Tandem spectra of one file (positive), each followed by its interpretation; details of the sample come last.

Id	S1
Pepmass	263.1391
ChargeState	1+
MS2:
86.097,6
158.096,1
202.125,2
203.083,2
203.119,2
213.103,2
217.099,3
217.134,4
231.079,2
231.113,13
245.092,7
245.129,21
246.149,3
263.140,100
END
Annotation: Ion formula probably C14H19N2O3+. Confidence 0.90. Retention time: 147 s.
Peak formulas, by exact mass: m/z 263.140 precursor | m/z 245.129 C14H17N2O2+ loss of H2O | m/z 231.113 C13H15N2O2+ loss of CH4O | m/z 217.134 C13H17N2O+ loss of CH2O2 | m/z 213.103 C13H13N2O+ loss of CH6O2 | m/z 203.119 C12H15N2O+ loss of C2H4O2 | m/z 203.083 C11H11N2O2+ loss of C3H8O | m/z 158.096 C11H12N+ loss of C3H7NO3 | m/z 86.097 C5H12N+ loss of C9H7NO3

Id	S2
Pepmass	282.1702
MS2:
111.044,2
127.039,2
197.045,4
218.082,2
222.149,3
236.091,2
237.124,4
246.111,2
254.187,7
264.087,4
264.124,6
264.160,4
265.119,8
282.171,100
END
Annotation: Likely formula C15H23NO4 ([M+H]+, ion C15H24NO4+). Retention time: 138 s.

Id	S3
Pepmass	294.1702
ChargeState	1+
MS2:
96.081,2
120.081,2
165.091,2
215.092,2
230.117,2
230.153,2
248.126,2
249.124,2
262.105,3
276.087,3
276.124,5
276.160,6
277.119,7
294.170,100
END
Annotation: Ion formula probably C16H24NO4+. Confidence 0.81. Retention time: 159 s.
Peak formulas, by exact mass: m/z 294.170 precursor | m/z 276.160 C16H22NO3+ loss of H2O | m/z 230.153 C15H20NO+ loss of CH2O2 + H2O | m/z 230.117 C14H16NO2+ loss of C2H8O2 | m/z 165.091 C10H13O2+ loss of C6H11NO2 | m/z 120.081 C8H10N+ loss of C8H14O4 | m/z 96.081 C6H10N+ loss of C10H14O4

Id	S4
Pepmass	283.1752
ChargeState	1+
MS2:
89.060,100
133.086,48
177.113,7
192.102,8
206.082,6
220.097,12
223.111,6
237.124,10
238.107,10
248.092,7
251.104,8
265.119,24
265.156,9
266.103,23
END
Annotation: Small ions: 133.086 C6H13O3+, 89.060 C4H9O2+. No formula scored well. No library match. Retention time: 147 s.

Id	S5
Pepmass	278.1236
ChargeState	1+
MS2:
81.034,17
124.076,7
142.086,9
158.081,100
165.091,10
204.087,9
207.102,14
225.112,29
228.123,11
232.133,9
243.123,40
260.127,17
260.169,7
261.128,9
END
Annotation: Likely formula C11H19NO7 ([M+H]+, ion C11H20NO7+). Likely class: Carboxylic acids and derivatives. A better scan would help confirm this. Confidence 0.91. Retention time: 149 s.
Peak formulas, by exact mass: m/z 204.087 C8H14NO5+ loss of C3H6O2 | m/z 165.091 C10H13O2+ loss of CH7NO5 | m/z 158.081 C7H12NO3+ loss of C4H8O4 | m/z 142.086 C7H12NO2+ loss of C4H8O5 | m/z 124.076 C7H10NO+ loss of C4H10O6 | m/z 81.034 C5H5O+ loss of C6H15NO6

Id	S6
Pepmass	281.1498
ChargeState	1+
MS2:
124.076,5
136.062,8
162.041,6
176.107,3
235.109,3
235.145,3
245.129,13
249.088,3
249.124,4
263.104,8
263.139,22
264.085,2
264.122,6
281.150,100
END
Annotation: Ion formula probably C14H21N2O4+. Confidence 0.57. Retention time: 142 s.
Peak formulas, by exact mass: m/z 281.150 precursor | m/z 263.139 C14H19N2O3+ loss of H2O | m/z 249.124 C13H17N2O3+ loss of CH4O | m/z 245.129 C14H17N2O2+ loss of 2 H2O | m/z 235.145 C13H19N2O2+ loss of CH2O2 | m/z 176.107 C11H14NO+ loss of C3H7NO3 | m/z 124.076 C7H10NO+ loss of C7H11NO3

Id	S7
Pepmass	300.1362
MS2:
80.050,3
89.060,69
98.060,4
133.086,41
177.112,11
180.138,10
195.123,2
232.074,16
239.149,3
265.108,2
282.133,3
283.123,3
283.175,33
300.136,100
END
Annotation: Precursor loses C5H8 to 232.074. Small ions: 133.086 C6H13O3+, 98.060 C5H8NO+, 89.060 C4H9O2+. No formula scored well. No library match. Retention time: 143 s.

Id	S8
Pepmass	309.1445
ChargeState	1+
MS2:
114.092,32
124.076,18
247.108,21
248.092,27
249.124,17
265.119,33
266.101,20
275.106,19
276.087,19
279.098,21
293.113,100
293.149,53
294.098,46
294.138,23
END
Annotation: Ion formula probably C15H21N2O5+. Confidence 0.72. Retention time: 128 s.
Peak formulas, by exact mass: m/z 293.113 C14H17N2O5+ loss of CH4 | m/z 279.098 C13H15N2O5+ loss of C2H6 | m/z 265.119 C13H17N2O4+ loss of C2H4O | m/z 249.124 C13H17N2O3+ loss of C2H4O2 | m/z 248.092 C13H14NO4+ loss of C2H7NO | m/z 247.108 C13H15N2O3+ loss of C2H6O2 | m/z 124.076 C7H10NO+ loss of C8H11NO4 | m/z 114.092 C6H12NO+ loss of C9H9NO4

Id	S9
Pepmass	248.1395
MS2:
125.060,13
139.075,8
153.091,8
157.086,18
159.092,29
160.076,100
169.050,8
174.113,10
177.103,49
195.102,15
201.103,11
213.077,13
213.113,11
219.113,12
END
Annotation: [M+H]+ of C13H17N3O2; a weak lead is 3-amino-N-[2-(5-hydroxy-1H-indol-3-yl)ethyl]propanamide, NCCC(=O)NCCc1c[nH]c2ccc(O)cc12 or something close to it. Likely class: Indoles and derivatives. Confidence 0.51. Retention time: 156 s.
Possible structures for C13H17N3O2 [M+H]+ (probability): 3-amino-N-[2-(5-hydroxy-1H-indol-3-yl)ethyl]propanamide, NCCC(=O)NCCc1c[nH]c2ccc(O)cc12: 33% | not listed: 67%
Peak formulas, by exact mass: m/z 219.113 C12H15N2O2+ loss of CH3N | m/z 201.103 C12H13N2O+ loss of CH5NO | m/z 177.103 C10H13N2O+ loss of C3H5NO | m/z 160.076 C10H10NO+ loss of C3H8N2O | m/z 159.092 C10H11N2+ loss of C3H7NO2 | m/z 153.091 C9H13O2+ loss of C4H5N3 | m/z 139.075 C8H11O2+ loss of C5H7N3 | m/z 125.060 C7H9O2+ loss of C6H9N3

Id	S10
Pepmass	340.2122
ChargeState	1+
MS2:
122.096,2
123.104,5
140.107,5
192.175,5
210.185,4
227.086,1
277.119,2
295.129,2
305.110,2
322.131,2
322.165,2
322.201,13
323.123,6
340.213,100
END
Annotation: Ion formula probably C18H30NO5+. Confidence 0.76. Retention time: 149 s.
Peak formulas, by exact mass: m/z 340.213 precursor | m/z 322.201 C18H28NO4+ loss of H2O | m/z 210.185 C13H24NO+ loss of C5H6O4 | m/z 192.175 C13H22N+ loss of C5H8O5 | m/z 140.107 C8H14NO+ | m/z 122.096 C8H12N+

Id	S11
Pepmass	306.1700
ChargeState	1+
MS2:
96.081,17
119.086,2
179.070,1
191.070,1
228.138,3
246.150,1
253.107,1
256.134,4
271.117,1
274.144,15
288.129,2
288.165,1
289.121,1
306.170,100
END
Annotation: [M+H]+ of C17H23NO4; a weak lead is COC1CC=C2CCN3CCCC4(O)COC(=O)C=C4C23C1 or something close to it. Confidence 0.51. Retention time: 133 s.
Possible structures for C17H23NO4 [M+H]+ (probability): COC1CC=C2CCN3CCCC4(O)COC(=O)C=C4C23C1: 19% | not listed: 81%
Peak formulas, by exact mass: m/z 306.170 precursor | m/z 274.144 C16H20NO3+ loss of CH4O | m/z 256.134 C16H18NO2+ loss of CH6O2 | m/z 228.138 C15H18NO+ loss of C2H6O3 | m/z 191.070 C11H11O3+ loss of C6H13NO | m/z 179.070 C10H11O3+ loss of C7H13NO | m/z 119.086 C9H11+ loss of C8H13NO4 | m/z 96.081 C6H10N+

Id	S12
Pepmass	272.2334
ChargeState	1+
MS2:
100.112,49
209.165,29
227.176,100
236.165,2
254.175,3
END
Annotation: Precursor loses C2H7N to 227.176. Tentative formulas, best first: C14H30N3O2+ (89% of fragment height). Top candidate: [M+H]+ of C14H29N3O2. Assuming C14H30N3O2+: fragment formulas: 227.176 C12H23N2O2+, 209.165 C12H21N2O+, 100.112 C6H14N+. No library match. Retention time: 165 s.

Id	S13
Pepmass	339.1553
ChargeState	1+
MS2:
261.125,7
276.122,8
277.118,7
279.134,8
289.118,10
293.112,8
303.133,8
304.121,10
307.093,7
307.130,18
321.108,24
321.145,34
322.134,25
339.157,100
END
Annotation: Ion formula probably C16H23N2O6+. Confidence 0.55. Retention time: 160 s.
Possible structures for C16H22N2O6 [M+H]+ (probability): Pyriferine b, C=C1CCC(OC)C(=O)C1=C(O)C1(C)NC(=O)CCC(N)C(=O)O1: 11% | not listed: 89%
Peak formulas, by exact mass: m/z 339.157 precursor | m/z 321.145 C16H21N2O5+ loss of H2O | m/z 307.130 C15H19N2O5+ loss of CH4O | m/z 289.118 C15H17N2O4+ loss of CH6O2 | m/z 279.134 C14H19N2O4+ loss of C2H4O2 | m/z 277.118 C14H17N2O4+ loss of C2H6O2 | m/z 276.122 C15H18NO4+ loss of CH5NO2

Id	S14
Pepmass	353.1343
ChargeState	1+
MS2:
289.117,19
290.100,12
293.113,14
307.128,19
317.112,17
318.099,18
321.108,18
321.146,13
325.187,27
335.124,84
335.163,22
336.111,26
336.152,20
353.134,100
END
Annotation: Ion formula probably C16H21N2O7+. Confidence 0.85. Retention time: 136 s.
Peak formulas, by exact mass: m/z 353.134 precursor | m/z 335.124 C16H19N2O6+ loss of H2O | m/z 321.108 C15H17N2O6+ loss of CH4O | m/z 318.099 C16H16NO6+ loss of H2O + NH3 | m/z 307.128 C15H19N2O5+ loss of CH2O2 | m/z 293.113 C14H17N2O5+ loss of C2H4O2

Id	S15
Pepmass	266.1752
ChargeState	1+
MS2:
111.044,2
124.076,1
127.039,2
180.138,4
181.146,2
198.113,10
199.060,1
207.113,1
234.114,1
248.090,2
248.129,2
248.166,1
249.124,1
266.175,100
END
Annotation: Ion formula probably C15H24NO3+. Confidence 0.65. Retention time: 135 s.
Peak formulas, by exact mass: m/z 266.175 precursor | m/z 248.166 C15H22NO2+ loss of H2O | m/z 198.113 C10H16NO3+ loss of C5H8 | m/z 180.138 C11H18NO+ loss of C4H6O2 | m/z 127.039 C6H7O3+ loss of C9H17N | m/z 124.076 C7H10NO+ loss of C8H14O2 | m/z 111.044 C6H7O2+ loss of C9H17NO

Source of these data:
Source given for the study: Ocean Environmental Samples
Mass spectrometer: Q Exactive
This injection: method: Q Exactive
Dataset: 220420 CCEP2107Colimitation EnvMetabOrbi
Tags: Ocean
MassIVE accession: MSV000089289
